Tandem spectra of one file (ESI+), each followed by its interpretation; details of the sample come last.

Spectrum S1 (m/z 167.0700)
59.0492 16 C3H7O+
73.0647 48
79.0541 7 C6H7+ loss of C3H4O3
84.9596 18
89.0594 5
91.0542 3 C7H7+ loss of C2H4O3
93.0702 5 C7H9+ loss of C2H2O3
107.0489 22 C7H7O+ loss of C2H4O2
107.0855 5
108.9612 5
111.0203 12
121.0289 3 C7H5O2+ loss of C2H6O
121.0650 5 C8H9O+ loss of CH2O2
124.9570 3
126.9730 5
135.0434 23 C8H7O2+ loss of CH4O
139.0753 5 C8H11O2+ loss of CO
143.9669 4
149.0238 5
149.0600 5 C9H9O2+ loss of H2O
149.0959 3
152.0463 5 C8H8O3+•
167.0701 100 precursor
-> Ion formula probably C9H11O3+. May be an in-source fragment. Eluted at 9.7 min.

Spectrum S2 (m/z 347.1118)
75.0260 100
76.0255 6
93.0363 9
107.0490 7 C7H7O+
117.0728 16
119.0489 9 C8H7O+
133.0283 17 C8H5O2+
137.0595 15 C8H9O2+
139.0389 16 C7H7O3+
147.0440 23 C9H7O2+
153.0543 46 C8H9O3+
163.0383 7 C9H7O3+
165.0545 22 C9H9O3+
167.0338 34 C8H7O4+
167.0700 40 C9H11O3+
179.0701 55 C10H11O3+
180.0774 14 C10H12O3+•
193.0493 39 C10H9O4+
227.0701 9 C14H11O3+
241.0859 8 C15H13O3+
255.0656 8 C15H11O4+ loss of C3H8O3
259.0962 31 C15H15O4+ loss of C3H4O3
286.2189 45
287.0907 30 C16H15O5+ loss of C2H4O2
287.2212 13
304.2286 22
305.2315 6
319.1162 16 C17H19O6+ loss of CO
-> C18H19O7+; most likely C18H18O7 as [M+H]+. No structure assigned. Eluted at 9.7 min.

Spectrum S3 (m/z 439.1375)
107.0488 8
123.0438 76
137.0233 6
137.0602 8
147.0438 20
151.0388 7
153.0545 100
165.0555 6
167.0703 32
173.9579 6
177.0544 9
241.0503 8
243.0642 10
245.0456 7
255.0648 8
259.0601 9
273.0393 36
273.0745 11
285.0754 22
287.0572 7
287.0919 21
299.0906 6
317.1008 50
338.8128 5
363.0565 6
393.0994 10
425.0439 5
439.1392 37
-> Small ions: 167.0703 C9H11O3+, 153.0545 C8H9O3+, 137.0602 C8H9O2+, 123.0438 C7H7O2+, 107.0488 C7H7O+. Formula candidates: C19H24ClN4O6+ 0.08. Eluted at 9.8 min.

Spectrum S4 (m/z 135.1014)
59.0492 2
73.0647 100 C4H9O+ loss of C2H6O2
74.0679 4
89.0596 20 C4H9O2+ loss of C2H6O
117.0907 2
118.0317 4
-> Likely 2-(2-Ethoxyethoxy)ethanol, CCOCCOCCO (C6H14O3, [M+H]+). Eluted at 9.8 min.
Structure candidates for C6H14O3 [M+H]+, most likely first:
- 0.80 2-(2-Ethoxyethoxy)ethanol, CCOCCOCCO
- 0.20 something else

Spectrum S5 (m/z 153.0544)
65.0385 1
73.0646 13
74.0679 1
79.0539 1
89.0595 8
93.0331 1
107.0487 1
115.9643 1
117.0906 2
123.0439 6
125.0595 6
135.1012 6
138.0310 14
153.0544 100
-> Ion formula C8H9O3+; adduct and structure open. Eluted at 9.8 min.

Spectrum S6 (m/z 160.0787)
74.0419 12
75.0260 61 C3H7S+ loss of C4H7NO
89.0413 3
92.0525 48 C3H10NS+ loss of C4H4O
93.0362 4 C3H9OS+ loss of C4H5N
95.0856 2
96.0804 2
105.0696 7
114.0912 40 C6H12NO+ loss of CH2S
117.0701 4
118.0317 100 C4H8NOS+ loss of C3H6
119.0852 8
133.0644 8
136.0423 15
142.0864 5
160.0761 3
-> Ion formula probably C7H14NOS+. Eluted at 9.8 min.

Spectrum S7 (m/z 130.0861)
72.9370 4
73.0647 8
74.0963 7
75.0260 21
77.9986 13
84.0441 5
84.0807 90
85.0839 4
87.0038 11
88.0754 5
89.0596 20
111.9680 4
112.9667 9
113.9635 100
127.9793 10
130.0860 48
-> C6H12NO2+; most likely C6H11NO2 as [M+H]+. No structure assigned. Eluted at 9.8 min.

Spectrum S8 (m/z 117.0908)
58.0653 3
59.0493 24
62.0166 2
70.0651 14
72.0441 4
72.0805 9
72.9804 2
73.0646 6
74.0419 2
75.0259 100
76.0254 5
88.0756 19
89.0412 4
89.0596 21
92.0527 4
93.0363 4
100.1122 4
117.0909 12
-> Losses from the precursor: C2H4 to 89.0596. Small ions: 89.0596 C4H9O2+, 88.0756 C4H10NO+, 73.0646 C4H9O+, 72.0805 C4H10N+, 70.0651 C4H8N+, 59.0493 C3H7O+. Possible markers: 89.0596 (polyethylene glycol unit). Eluted at 9.8 min.

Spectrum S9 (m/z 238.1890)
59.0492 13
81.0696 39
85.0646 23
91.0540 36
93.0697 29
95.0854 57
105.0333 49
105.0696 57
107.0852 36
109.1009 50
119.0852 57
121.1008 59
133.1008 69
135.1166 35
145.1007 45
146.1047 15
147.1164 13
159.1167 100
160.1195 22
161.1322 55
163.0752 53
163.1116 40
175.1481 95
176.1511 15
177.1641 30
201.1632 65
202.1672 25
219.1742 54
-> Small ions: 147.1164 C11H15+, 133.1008 C10H13+, 85.0646 C5H9O+, 59.0492 C3H7O+. Eluted at 9.8 min.

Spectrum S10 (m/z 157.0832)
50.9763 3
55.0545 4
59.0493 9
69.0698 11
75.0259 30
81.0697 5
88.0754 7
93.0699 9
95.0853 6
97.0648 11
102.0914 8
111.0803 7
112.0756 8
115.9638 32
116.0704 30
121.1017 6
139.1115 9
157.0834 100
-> Ion formula probably C6H14NaO3+. This spectrum alone may not be enough to confirm it. Eluted at 9.9 min.

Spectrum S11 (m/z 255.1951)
81.0697 27 C6H9+
93.0694 22 C7H9+
95.0853 63 C7H11+
105.0698 28 C8H9+
107.0855 56 C8H11+
109.1012 62 C8H13+
111.0441 26 C6H7O2+
119.0854 47 C9H11+
121.1011 46 C9H13+
133.1011 83 C10H13+
135.1166 19 C10H15+
145.1013 22
153.0548 55
159.1168 82 C12H15+ loss of C3H12O3
161.1317 21 C12H17+ loss of C3H10O3
163.0755 24
163.1111 22
167.0701 26
175.1476 100 C13H19+ loss of C2H8O3
176.9863 17
181.0333 57
181.0642 20
191.0009 16
201.1639 55 C15H21+ loss of 3 H2O
214.2158 85
219.1743 65 C15H23O+ loss of 2 H2O
227.0703 46
237.0547 52
-> C15H27O3+; most likely C15H26O3 as [M+H]+. No structure assigned. Eluted at 9.9 min.

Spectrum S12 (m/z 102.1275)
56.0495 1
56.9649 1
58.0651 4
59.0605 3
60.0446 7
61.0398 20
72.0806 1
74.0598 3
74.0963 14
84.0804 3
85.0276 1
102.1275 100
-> Ion formula C6H16N+; adduct and structure open. Eluted at 9.9 min.

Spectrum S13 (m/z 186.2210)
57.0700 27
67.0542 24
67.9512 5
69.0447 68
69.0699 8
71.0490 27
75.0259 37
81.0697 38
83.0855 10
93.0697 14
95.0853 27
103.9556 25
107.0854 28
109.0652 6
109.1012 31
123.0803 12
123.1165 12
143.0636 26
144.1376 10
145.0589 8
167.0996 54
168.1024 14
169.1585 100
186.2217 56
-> Ion formula probably C12H28N+. Some main peaks are unassigned, so the spectrum may be mixed. Eluted at 9.9 min.

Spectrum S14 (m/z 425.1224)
101.0596 3
123.0436 5 C7H7O2+
147.0439 3
153.0542 43 C8H9O3+
161.0595 6 C10H9O2+
179.0701 2
185.0595 3
189.0546 4 C11H9O3+
203.0701 4
213.0538 12 C13H9O3+
217.0499 3
231.0646 11 C13H11O4+
241.0485 9 C14H9O4+
247.0606 3
259.0594 100 C14H11O5+
260.0632 7
267.0652 3
273.0750 40 C15H13O5+
274.0787 2
285.0747 7 C16H13O5+
297.0757 5 C17H13O5+
303.0859 3
315.0859 6 C17H15O6+
425.1206 7 precursor
-> C23H21O8+; most likely C23H20O8 as [M+H]+. No structure assigned. Eluted at 10.0 min.

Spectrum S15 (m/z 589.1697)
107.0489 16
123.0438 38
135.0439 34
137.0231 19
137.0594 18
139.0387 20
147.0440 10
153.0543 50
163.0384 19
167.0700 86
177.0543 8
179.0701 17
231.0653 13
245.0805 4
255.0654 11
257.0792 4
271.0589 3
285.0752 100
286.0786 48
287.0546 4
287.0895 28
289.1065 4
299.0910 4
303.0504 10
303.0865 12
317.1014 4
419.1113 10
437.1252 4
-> Small ions: 153.0543 C8H9O3+, 139.0387 C7H7O3+, 123.0438 C7H7O2+, 107.0489 C7H7O+. Eluted at 10.0 min.

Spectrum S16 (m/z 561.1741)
107.0489 3
111.0439 20 C6H7O2+
123.0439 52 C7H7O2+
135.0438 100 C8H7O2+
137.0232 5 C7H5O3+
137.0592 2
139.0388 98 C7H7O3+
147.0439 7 C9H7O2+
153.0544 86 C8H9O3+
163.0388 31 C9H7O3+
215.0710 5 C13H11O3+
225.0541 17 C14H9O3+
227.0698 6 C14H11O3+
231.0651 26 C13H11O4+
239.0701 11 C15H11O3+
243.0648 39 C14H11O4+
245.0804 33 C14H13O4+
255.0649 45 C15H11O4+
256.0679 3
257.0813 12 C15H13O4+
267.0656 5 C16H11O4+
273.0763 3
285.0746 2
299.0916 3
391.0787 4
391.1197 28
393.1324 7 C23H21O6+
409.1290 16 C23H21O7+
-> C31H29O10+; most likely C31H28O10 as [M+H]+. No structure assigned. Eluted at 10.0 min.

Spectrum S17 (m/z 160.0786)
74.0418 11
75.0260 62 C3H7S+ loss of C4H7NO
89.0415 3
92.0525 57 C3H10NS+ loss of C4H4O
93.0362 4 C3H9OS+ loss of C4H5N
95.0858 2
96.0805 5 C6H10N+ loss of CH4OS
100.0755 2
105.0697 8
108.8621 2
114.0912 44 C6H12NO+ loss of CH2S
117.0719 3
118.0317 100 C4H8NOS+ loss of C3H6
119.0862 3
133.0647 10
133.1013 4
136.0423 17
142.0862 10
-> Ion formula probably C7H14NOS+. Eluted at 10.0 min.

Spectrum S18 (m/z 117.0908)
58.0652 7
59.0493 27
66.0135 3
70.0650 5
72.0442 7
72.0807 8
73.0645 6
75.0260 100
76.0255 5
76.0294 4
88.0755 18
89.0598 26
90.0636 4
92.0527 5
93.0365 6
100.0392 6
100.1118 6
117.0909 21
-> Ion formula probably C6H13O2+. A better scan would help confirm this. Some main peaks are unassigned, so the spectrum may be mixed. Eluted at 10.0 min.

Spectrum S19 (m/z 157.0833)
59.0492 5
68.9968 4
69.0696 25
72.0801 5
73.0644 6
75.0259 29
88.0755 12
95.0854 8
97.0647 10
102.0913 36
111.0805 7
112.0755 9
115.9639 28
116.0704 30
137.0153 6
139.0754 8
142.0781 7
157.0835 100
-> Small ions: 116.0704 C5H10NO2+, 112.0755 C6H10NO+, 88.0755 C4H10NO+, 73.0644 C4H9O+, 59.0492 C3H7O+. Eluted at 10.0 min.

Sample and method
Organisms in the study include: Bacteria, Fungi
Instrument: Q Exactive Plus
Sample: extract: 50% methanol soak; method: reverse phase LC-MS/MS, Q Exactive Plus; material: wood shavings extract
Study: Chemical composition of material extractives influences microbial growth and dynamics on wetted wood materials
Keywords: metabolomics, built environment, wood
